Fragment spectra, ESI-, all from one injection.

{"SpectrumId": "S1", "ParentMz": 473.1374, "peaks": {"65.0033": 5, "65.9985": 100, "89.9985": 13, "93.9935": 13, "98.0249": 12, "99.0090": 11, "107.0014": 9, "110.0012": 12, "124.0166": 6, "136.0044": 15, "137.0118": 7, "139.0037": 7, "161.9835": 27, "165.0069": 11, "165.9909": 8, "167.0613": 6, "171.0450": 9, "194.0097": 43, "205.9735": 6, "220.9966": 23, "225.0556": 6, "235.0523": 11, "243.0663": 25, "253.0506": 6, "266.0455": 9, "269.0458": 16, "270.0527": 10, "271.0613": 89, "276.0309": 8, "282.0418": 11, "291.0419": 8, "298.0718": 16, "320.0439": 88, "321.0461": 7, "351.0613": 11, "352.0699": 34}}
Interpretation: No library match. No formula scored well. By mass alone: 99.0090 C4H3O3-, 98.0249 C4H4NO2-. CE 27.5.

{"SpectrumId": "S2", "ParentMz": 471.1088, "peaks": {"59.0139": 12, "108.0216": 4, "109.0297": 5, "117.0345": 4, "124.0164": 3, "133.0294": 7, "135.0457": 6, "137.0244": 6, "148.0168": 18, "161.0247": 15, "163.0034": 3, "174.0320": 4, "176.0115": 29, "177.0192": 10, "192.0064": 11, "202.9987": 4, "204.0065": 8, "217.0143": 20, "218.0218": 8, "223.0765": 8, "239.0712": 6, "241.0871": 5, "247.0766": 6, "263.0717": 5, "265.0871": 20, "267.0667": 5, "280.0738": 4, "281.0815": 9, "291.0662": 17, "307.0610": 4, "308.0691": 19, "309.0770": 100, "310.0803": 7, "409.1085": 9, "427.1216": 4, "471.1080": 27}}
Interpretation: Tentative composition C27H19O8-. Estimated probability 0.60. CE 27.5.
Annotated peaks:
- m/z 471.1080 C27H19O8- precursor
- m/z 409.1085 C26H17O5- loss of CH2O3
- m/z 309.0770 C18H13O5- loss of C9H6O3
- m/z 308.0691 C18H12O5-•
- m/z 291.0662 C18H11O4- loss of C9H8O4
- m/z 281.0815 C17H13O4- loss of C10H6O4
- m/z 267.0667 C16H11O4-
- m/z 265.0871 C17H13O3-
- m/z 263.0717 C17H11O3-
- m/z 247.0766 C17H11O2-
- m/z 241.0871 C15H13O3-
- m/z 239.0712 C15H11O3-
- m/z 223.0765 C15H11O2-
- m/z 177.0192 C9H5O4-
- m/z 161.0247 C9H5O3-
- m/z 137.0244 C7H5O3-
- m/z 135.0457 C8H7O2-
- m/z 133.0294 C8H5O2-
- m/z 109.0297 C6H5O2-
- m/z 59.0139 C2H3O2-

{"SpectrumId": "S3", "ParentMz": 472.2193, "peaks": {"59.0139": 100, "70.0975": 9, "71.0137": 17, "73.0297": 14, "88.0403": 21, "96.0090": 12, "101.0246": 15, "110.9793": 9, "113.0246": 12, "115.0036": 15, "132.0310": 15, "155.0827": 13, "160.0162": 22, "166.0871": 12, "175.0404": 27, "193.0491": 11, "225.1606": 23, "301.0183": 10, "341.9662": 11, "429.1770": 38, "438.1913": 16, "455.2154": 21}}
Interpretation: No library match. No formula scored well. By mass alone: 155.0827 C7H11N2O2-, 115.0036 C4H3O4-, 113.0246 C5H5O3-, 101.0246 C4H5O3-, 96.0090 C4H2NO2-, 88.0403 C3H6NO2-, 73.0297 C3H5O2-, 71.0137 C3H3O2-, 59.0139 C2H3O2-. CE 27.5.

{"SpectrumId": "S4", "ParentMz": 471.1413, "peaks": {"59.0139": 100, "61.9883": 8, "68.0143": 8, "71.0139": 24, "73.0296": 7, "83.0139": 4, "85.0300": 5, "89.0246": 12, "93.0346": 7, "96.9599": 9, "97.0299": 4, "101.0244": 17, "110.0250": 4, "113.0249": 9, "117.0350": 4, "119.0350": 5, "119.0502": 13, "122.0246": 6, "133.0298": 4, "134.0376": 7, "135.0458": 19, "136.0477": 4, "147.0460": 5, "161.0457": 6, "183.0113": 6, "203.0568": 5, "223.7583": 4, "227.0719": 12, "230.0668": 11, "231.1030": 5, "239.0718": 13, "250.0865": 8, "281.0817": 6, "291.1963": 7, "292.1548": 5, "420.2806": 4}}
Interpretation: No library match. Tentative formulas, best first: C23H23N2O9- (85% of fragment height); C24H27N2O4S2- (92% of fragment height). The first would be C23H24N2O9 as [M-H]-. If C23H23N2O9-: peaks explained: 281.0817 C17H13O4-, 239.0718 C15H11O3-, 231.1030 C14H15O3-, 230.0668 C9H12NO6-, 227.0719 C14H11O3-, 203.0568 C8H11O6-, 161.0457 C6H9O5-, 147.0460 C9H7O2-, 135.0458 C8H7O2-, 133.0298 C8H5O2-, 122.0246 C6H4NO2-, 119.0502 C8H7O-, 119.0350 C4H7O4-, 117.0350 C8H5O-, 113.0249 C5H5O3-, 110.0250 C5H4NO2-, 101.0244 C4H5O3-, 93.0346 C6H5O-, 89.0246 C3H5O3-, 85.0300 C4H5O2-, 83.0139 C4H3O2-, 73.0296 C3H5O2-, 71.0139 C3H3O2-, 68.0143 C3H2NO-, 59.0139 C2H3O2-. CE 27.5.

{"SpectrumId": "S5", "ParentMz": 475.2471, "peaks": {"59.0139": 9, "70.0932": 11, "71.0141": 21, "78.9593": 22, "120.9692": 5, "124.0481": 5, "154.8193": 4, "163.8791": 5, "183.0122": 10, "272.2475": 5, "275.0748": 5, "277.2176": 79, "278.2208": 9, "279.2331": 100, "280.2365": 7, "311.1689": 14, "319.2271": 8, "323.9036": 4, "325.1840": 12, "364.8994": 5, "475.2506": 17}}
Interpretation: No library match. No formula scored well. By mass alone: 71.0141 C3H3O2-, 59.0139 C2H3O2-. CE 27.5.

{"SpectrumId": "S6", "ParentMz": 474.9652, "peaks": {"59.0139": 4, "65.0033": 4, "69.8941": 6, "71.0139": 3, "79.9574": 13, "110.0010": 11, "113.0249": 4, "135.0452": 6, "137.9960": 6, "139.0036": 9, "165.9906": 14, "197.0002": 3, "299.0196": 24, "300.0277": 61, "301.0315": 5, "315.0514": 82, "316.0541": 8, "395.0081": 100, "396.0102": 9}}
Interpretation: Ion C16H11O13S2-, likely [M-H]- of C16H12O13S2; structure open. Class: Flavonoids. Estimated probability 0.90. CE 27.5.
Annotated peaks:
- m/z 395.0081 C16H11O10S- loss of SO3
- m/z 300.0277 C15H8O7-•
- m/z 135.0452 C8H7O2-
- m/z 65.0033 C4HO-
Possible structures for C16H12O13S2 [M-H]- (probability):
- Isorhamnetin 3,7-di-O-sulfate, COc1cc(-c2oc3cc(OS(=O)(=O)O)cc(O)c3c(=O)c2OS(=O)(=O)O)ccc1O 0.20
- 6-Methoxyluteolin 3',4'-disulfate, COc1c(O)cc2oc(-c3ccc(OS(=O)(=O)O)c(OS(=O)(=O)O)c3)cc(=O)c2c1O 0.09
- Isorhamnetin 3,4'-di-O-sulfate, COc1cc(-c2oc3cc(O)cc(O)c3c(=O)c2OS(=O)(=O)O)ccc1OS(=O)(=O)O 0.06
- 6-Hydroxyluteolin 3'-methyl ether 6,7-disulfate, COc1cc(-c2cc(=O)c3c(O)c(OS(=O)(=O)O)c(OS(=O)(=O)O)cc3o2)ccc1O 0.06
- not listed 0.59

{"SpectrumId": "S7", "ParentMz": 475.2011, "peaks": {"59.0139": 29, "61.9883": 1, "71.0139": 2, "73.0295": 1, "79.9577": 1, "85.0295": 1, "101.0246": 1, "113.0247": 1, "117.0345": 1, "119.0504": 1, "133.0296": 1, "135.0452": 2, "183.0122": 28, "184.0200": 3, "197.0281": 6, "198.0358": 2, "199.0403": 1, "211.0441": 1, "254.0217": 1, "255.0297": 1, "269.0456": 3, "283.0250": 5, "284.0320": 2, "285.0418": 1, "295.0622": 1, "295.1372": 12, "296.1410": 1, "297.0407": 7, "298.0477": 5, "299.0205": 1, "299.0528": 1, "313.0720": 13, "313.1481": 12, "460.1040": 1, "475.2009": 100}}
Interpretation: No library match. No formula scored well. Neutral losses: C6H10O5 to 313.1481, C6H12O6 to 295.1372. By mass alone: 71.0139 C3H3O2-, 59.0139 C2H3O2-. CE 27.5.

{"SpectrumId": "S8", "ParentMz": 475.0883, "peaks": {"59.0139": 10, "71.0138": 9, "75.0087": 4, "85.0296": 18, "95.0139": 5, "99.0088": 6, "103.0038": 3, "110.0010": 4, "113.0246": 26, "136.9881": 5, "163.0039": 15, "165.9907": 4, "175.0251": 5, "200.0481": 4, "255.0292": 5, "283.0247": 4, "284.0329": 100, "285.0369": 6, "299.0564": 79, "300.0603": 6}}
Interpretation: [M-H]- of C22H20O12; a weak lead is COc1ccc(-c2cc(=O)c3c(O)cc(O)cc3o2)cc1OC1OC(C(=O)O)C(O)C(O)C1O or something close to it. Class: Flavonoids. Estimated probability 0.51. CE 27.5.
Annotated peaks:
- m/z 299.0564 C16H11O6- loss of C6H8O6
- m/z 284.0329 C15H8O6-•
- m/z 175.0251 C6H7O6-
- m/z 113.0246 C5H5O3-
- m/z 99.0088 C4H3O3-
- m/z 95.0139 C5H3O2-
- m/z 85.0296 C4H5O2-
- m/z 71.0138 C3H3O2-
- m/z 59.0139 C2H3O2-

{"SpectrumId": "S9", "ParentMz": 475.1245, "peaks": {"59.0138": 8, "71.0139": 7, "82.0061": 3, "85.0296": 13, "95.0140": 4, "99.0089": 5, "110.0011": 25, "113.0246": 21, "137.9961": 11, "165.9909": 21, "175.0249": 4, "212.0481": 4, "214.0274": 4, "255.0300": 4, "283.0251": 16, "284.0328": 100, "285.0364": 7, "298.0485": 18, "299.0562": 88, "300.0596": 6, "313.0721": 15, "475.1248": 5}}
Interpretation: [M-H]- of C23H24O11; probably linaroside, COc1ccc(-c2cc(=O)c3c(O)c(OC)c(OC4OC(CO)C(O)C(O)C4O)cc3o2)cc1 or a near isomer. Class: Flavonoids. Estimated probability 0.82. CE 27.5.
Annotated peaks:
- m/z 475.1248 C23H23O11- precursor
- m/z 313.0721 C17H13O6- loss of C6H10O5
- m/z 299.0562 C16H11O6- loss of C7H12O5
- m/z 298.0485 C16H10O6-•
- m/z 284.0328 C15H8O6-•
- m/z 175.0249 C6H7O6-
- m/z 113.0246 C5H5O3-
- m/z 99.0089 C4H3O3-
- m/z 95.0140 C5H3O2-
- m/z 85.0296 C4H5O2-
- m/z 71.0139 C3H3O2-
- m/z 59.0138 C2H3O2-

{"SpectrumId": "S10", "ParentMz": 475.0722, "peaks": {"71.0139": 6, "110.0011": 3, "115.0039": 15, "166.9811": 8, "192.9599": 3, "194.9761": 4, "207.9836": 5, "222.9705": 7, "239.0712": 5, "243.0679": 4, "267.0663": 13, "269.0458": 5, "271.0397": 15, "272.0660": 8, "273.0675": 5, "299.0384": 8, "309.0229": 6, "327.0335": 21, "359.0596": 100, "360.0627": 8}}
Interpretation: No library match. Tentative formulas, best first: C23H15N4O6S- (97% of fragment height). By mass alone: 115.0039 C4H3O4-, 71.0139 C3H3O2-. CE 27.5.

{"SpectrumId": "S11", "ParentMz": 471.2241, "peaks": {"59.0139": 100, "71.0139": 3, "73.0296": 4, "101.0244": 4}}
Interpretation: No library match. Tentative formulas, best first: C23H35O10- (95% of fragment height); C24H31N4O6- (100% of fragment height). The first would be C23H36O10 as [M-H]-. By mass alone: 59.0139 C2H3O2-. CE 27.5.

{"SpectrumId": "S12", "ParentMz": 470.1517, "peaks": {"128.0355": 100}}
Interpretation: Ion C17H28NO14-, likely [M-H]- of C17H29NO14; structure open. Estimated probability 0.81. CE 27.5.
Annotated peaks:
- m/z 128.0355 C5H6NO3-
Possible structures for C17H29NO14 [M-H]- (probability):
- NC(CCC(=O)OCC1OC(OC2(CO)OC(CO)C(O)C2O)C(O)C(O)C1O)C(=O)O 0.16
- NC(CCC(=O)OCC1(OC2OC(CO)C(O)C(O)C2O)OC(CO)C(O)C1O)C(=O)O 0.12
- NC(CCC(=O)OC1C(O)C(CO)OC1(CO)OC1OC(CO)C(O)C(O)C1O)C(=O)O 0.09
- NC(CCC(=O)OC1C(OC2(CO)OC(CO)C(O)C2O)OC(CO)C(O)C1O)C(=O)O (in silico) 0.05
- not listed 0.58

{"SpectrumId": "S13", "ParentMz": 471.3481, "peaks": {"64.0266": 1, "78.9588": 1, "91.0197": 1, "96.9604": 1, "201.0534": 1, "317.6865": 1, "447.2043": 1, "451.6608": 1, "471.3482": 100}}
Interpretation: Tentative composition C30H47O4-. CE 27.5.

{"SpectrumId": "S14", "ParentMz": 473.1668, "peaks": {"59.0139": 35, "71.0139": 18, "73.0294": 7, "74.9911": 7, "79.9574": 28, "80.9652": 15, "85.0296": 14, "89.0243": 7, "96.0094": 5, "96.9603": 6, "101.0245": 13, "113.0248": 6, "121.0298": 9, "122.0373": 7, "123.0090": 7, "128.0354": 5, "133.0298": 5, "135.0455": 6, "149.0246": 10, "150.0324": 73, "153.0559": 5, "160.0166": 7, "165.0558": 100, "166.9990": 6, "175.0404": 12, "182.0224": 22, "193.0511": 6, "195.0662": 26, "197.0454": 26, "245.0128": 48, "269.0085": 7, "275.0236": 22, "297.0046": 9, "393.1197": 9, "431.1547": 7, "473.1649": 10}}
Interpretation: Ion C21H29O12-, likely [M-H]- of C21H30O12; structure open. Estimated probability 0.82. CE 27.5.
Annotated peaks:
- m/z 473.1649 C21H29O12- precursor
- m/z 393.1197 C19H21O9- loss of C2H8O3
- m/z 197.0454 C9H9O5-
- m/z 195.0662 C10H11O4-
- m/z 193.0511 C10H9O4-
- m/z 182.0224 C8H6O5-•
- m/z 175.0404 C10H7O3-
- m/z 165.0558 C9H9O3-
- m/z 153.0559 C8H9O3-
- m/z 150.0324 C8H6O3-•
- m/z 149.0246 C8H5O3-
- m/z 135.0455 C8H7O2-
- m/z 133.0298 C8H5O2-
- m/z 121.0298 C7H5O2-
- m/z 113.0248 C5H5O3-
- m/z 101.0245 C4H5O3-
- m/z 89.0243 C3H5O3-
- m/z 85.0296 C4H5O2-
- m/z 73.0294 C3H5O2-
- m/z 71.0139 C3H3O2-
- m/z 59.0139 C2H3O2-

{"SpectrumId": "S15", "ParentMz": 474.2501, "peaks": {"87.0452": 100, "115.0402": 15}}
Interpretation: Tentative composition C26H36NO7-. Estimated probability 0.52. CE 27.5.
Annotated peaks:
- m/z 115.0402 C5H7O3-
- m/z 87.0452 C4H7O2-

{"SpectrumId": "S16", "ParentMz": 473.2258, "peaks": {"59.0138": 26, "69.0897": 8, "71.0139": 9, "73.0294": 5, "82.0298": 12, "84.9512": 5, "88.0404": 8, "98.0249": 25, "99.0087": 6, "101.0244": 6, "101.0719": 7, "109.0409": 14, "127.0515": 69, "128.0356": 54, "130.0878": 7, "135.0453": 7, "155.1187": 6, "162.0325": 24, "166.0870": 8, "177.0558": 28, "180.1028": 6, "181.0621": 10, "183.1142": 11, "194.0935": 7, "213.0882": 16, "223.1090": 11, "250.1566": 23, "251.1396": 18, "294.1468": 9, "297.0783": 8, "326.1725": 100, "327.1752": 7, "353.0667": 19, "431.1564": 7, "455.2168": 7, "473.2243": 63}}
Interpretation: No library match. Tentative formulas, best first: C20H33N4O9- (92% of fragment height). By mass alone: 130.0878 C6H12NO2-, 128.0356 C5H6NO3-, 127.0515 C5H7N2O2-, 109.0409 C5H5N2O-, 101.0719 C4H9N2O-, 101.0244 C4H5O3-, 99.0087 C4H3O3-, 98.0249 C4H4NO2-, 88.0404 C3H6NO2-, 82.0298 C4H4NO-, 71.0139 C3H3O2-, 59.0138 C2H3O2-. CE 27.5.

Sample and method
Organism listed for the study: Scutellaria barbata
Instrument: Q Exactive
Data set: Reference metabolome of Scutellaria barbata, several tissues, redundant spectra removed
